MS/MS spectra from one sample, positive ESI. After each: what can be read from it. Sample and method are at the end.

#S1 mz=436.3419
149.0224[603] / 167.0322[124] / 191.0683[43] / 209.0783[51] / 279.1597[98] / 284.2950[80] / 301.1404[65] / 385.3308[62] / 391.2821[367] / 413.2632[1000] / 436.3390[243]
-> Ion formula C26H46NO4+; adduct and structure open. This scan alone may not settle the call. Retention time: 3.5 min.

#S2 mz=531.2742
119.0850[1000] (C9H11+) / 133.0640[180] (C9H9O+) / 149.0226[39] / 263.1266[95] (C15H19O4+) / 307.1171[41] (C16H19O6+) / 397.2001[87] (C24H29O5+) / 411.1791[60] (C24H27O6+) / 431.3805[49] / 444.3812[37] / 510.3898[121] / 531.2729[909] (C33H39O6+ (precursor))
-> Ion formula probably C33H39O6+. Another ion of the same compound would help confirm this. Retention time: 3.1 min.

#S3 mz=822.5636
184.0730[294] (C5H15NO4P+) / 647.5090[215] / 804.5515[1000] (C46H79NO8P+ (H2O lost)) / 822.5616[856] (C46H81NO9P+ (precursor))
-> Ion formula probably C46H81NO9P+. Class: Glycerophospholipids. Retention time: 4.4 min.

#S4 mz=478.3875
88.1129[1000] (C5H14N+) / 149.0229[58] (C8H5O3+) / 167.0326[37] / 279.1561[40] / 391.2847[254] (C24H39O4+ (C5H13N lost)) / 413.2641[428] / 436.3403[172] (C26H46NO4+ (C3H6 lost)) / 449.3361[76] / 478.3863[158] (C29H52NO4+ (precursor))
-> Ion formula probably C29H52NO4+. The call may need more than this one scan. Retention time: 4.3 min.

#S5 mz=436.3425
149.0227[1000] (C8H5O3+) / 151.0955[95] (C6H15O4+) / 167.0324[282] / 191.0675[132] / 209.0817[126] (C11H13O4+) / 247.2445[47] / 265.2198[48] / 265.2531[48] (C18H33O+) / 279.1577[74] (C16H23O4+) / 282.2777[386] (C18H36NO+) / 282.2954[50] / 313.2753[235] / 319.2805[44] / 331.2855[221] (C19H39O4+) / 348.3326[129] / 391.2812[286] (C24H39O4+ (C2H7N lost)) / 391.3524[156] / 405.3561[40] / 419.2518[81] / 422.3922[91] / 436.3470[124]
-> Ion formula probably C26H46NO4+. Class: Benzene and substituted derivatives. Retention time: 2.9 min.

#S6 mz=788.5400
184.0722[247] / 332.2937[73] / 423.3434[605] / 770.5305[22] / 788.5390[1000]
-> Ion formula probably C42H79NO10P+. Retention time: 3.7 min.

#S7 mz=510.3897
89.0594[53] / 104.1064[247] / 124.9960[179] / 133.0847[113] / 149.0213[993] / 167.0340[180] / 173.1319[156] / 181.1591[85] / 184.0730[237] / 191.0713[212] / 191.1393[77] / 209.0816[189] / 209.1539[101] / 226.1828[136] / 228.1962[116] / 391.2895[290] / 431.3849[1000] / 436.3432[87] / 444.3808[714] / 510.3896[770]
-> Ion formula probably C26H57NO6P+. This scan alone may not settle the call. Retention time: 3.1 min.

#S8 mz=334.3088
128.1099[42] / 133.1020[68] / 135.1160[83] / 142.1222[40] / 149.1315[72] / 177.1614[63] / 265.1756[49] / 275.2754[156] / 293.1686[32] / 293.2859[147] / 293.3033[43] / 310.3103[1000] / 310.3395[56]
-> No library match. Tentative formulas, best first: C22H40NO+ (42% of fragment height). Low-mass fragments fit 149.1315 C11H17+, 135.1160 C10H15+, 133.1020 C10H13+. Retention time: 3.6 min.

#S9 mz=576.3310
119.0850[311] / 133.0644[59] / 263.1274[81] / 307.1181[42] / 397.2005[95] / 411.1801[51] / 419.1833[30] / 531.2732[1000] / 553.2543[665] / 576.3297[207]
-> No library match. Formula: undetermined. Precursor loses C2H7N to 531.2732. Low-mass fragments fit 119.0850 C9H11+. Retention time: 3.1 min.

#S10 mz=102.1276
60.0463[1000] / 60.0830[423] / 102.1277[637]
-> Ion formula probably C6H16N+. Some main peaks are unassigned, so the spectrum may be mixed. Retention time: 4.3 min.

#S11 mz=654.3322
337.0226[63] (C11H15O8P2+) / 393.0856[84] (C15H23O8P2+) / 469.1167[58] (C21H27O8P2+) / 525.1772[216] (C25H35O8P2+) / 581.2385[730] (C29H43O8P2+ (C4H11N lost)) / 582.8149[33] / 635.2658[48] / 637.3011[1000] (C33H51O8P2+ (NH3 lost)) / 638.3625[136] / 638.5843[32] / 638.7386[50] / 638.7805[58] / 638.9481[129] / 639.1458[114] / 639.3374[84] / 639.5475[59] / 654.3273[236] (C33H54NO8P2+ (precursor))
-> Tentatively CC(C)(C)c1ccc(OP2(=O)OCC3(CO2)COP(=O)(Oc2ccc(C(C)(C)C)cc2C(C)(C)C)OC3)c(C(C)(C)C)c1 (C33H50O8P2, [M+NH4]+). Retention time: 2.7 min.
Chance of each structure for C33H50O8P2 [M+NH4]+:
- CC(C)(C)c1ccc(OP2(=O)OCC3(CO2)COP(=O)(Oc2ccc(C(C)(C)C)cc2C(C)(C)C)OC3)c(C(C)(C)C)c1 0.61
- none of these 0.39

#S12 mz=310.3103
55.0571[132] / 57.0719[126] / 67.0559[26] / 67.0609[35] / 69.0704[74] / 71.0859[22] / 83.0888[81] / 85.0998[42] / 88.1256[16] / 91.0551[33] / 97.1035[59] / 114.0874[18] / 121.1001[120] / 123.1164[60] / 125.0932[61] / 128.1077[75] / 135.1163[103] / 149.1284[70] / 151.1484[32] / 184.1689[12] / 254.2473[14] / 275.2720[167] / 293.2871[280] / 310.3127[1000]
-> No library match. Formula: undetermined. Precursor loses H2O + NH3 to 275.2720. Low-mass fragments fit 151.1484 C11H19+, 128.1077 C7H14NO+, 123.1164 C9H15+, 91.0551 C7H7+, 71.0859 C5H11+, 69.0704 C5H9+. Retention time: 3.6 min.

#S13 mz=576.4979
69.0683[32] / 149.0227[127] (C8H5O3+) / 167.0358[40] / 209.0778[39] / 279.1542[90] / 279.2310[91] (C18H31O2+) / 391.2827[393] (C24H39O4+) / 413.2635[1000] / 436.3425[493] (C26H46NO4+) / 436.3683[64] / 443.3458[32] / 449.3414[266] / 478.3863[583] (C29H52NO4+ (C7H14 lost)) / 541.4485[69] / 559.4717[212] (C36H63O4+ (NH3 lost)) / 576.4927[175] (C36H66NO4+ (precursor))
-> Ion formula C36H66NO4+; adduct and structure open. This scan alone may not settle the call. Retention time: 4.3 min.

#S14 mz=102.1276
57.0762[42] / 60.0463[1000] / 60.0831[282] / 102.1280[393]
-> Ion formula probably C6H16N+. Some main peaks are unassigned, so the spectrum may be mixed. Retention time: 3.5 min.

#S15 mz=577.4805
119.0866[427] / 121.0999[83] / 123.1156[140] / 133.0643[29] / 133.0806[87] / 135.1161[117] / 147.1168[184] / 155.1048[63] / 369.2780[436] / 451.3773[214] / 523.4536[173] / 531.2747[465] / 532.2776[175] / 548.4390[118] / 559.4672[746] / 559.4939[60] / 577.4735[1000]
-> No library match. Formula: undetermined. Precursor loses H2O to 559.4672. Low-mass fragments fit 147.1168 C11H15+, 135.1161 C10H15+. Retention time: 3.2 min.

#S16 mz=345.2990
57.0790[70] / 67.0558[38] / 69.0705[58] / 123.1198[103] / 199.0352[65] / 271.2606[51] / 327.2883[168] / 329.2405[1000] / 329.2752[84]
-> Ion formula C20H41O4+; adduct and structure open. Some main peaks are unassigned, so the spectrum may be mixed. Retention time: 3.1 min.

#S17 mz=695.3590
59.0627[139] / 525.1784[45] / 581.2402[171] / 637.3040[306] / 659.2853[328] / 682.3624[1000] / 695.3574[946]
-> Ion formula probably C35H57N2O8P2+. Another ion of the same compound would help confirm this. Some main peaks are unassigned, so the spectrum may be mixed. Retention time: 2.6 min.

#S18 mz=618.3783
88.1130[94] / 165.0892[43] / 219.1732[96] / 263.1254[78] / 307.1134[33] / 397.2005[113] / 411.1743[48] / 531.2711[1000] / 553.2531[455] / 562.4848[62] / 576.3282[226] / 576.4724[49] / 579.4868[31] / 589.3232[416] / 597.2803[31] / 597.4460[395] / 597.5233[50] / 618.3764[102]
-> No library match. Formula: undetermined. Precursor loses C3H6 to 576.3282. Low-mass fragments fit 88.1130 C5H14N+. Retention time: 3.1 min.

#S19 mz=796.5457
163.1094[28] / 184.0725[387] (C5H15NO4P+) / 219.1730[729] (C15H23O+) / 279.1585[33] (C16H23O4+) / 279.2328[40] (C18H31O2+) / 391.2823[153] (C24H39O4+) / 413.2654[308] / 436.3415[114] (C26H46NO4+) / 436.3650[23] / 438.3676[36] (C23H53NO4P+) / 449.3343[57] / 478.3919[172] / 541.4564[24] / 559.4675[124] (C36H63O4+) / 576.4084[27] / 576.4957[66] (C36H66NO4+) / 728.4572[71] / 737.4735[56] (C41H70O9P+ (C3H9N lost)) / 745.4871[545] / 750.4422[753] / 778.5356[731] (C44H77NO8P+ (H2O lost)) / 796.5472[1000] (C44H79NO9P+ (precursor))
-> Ion formula probably C44H79NO9P+. This scan alone may not settle the call. Retention time: 4.3 min.

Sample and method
Organism or sample type: Homo sapiens
Material: plasma
Study: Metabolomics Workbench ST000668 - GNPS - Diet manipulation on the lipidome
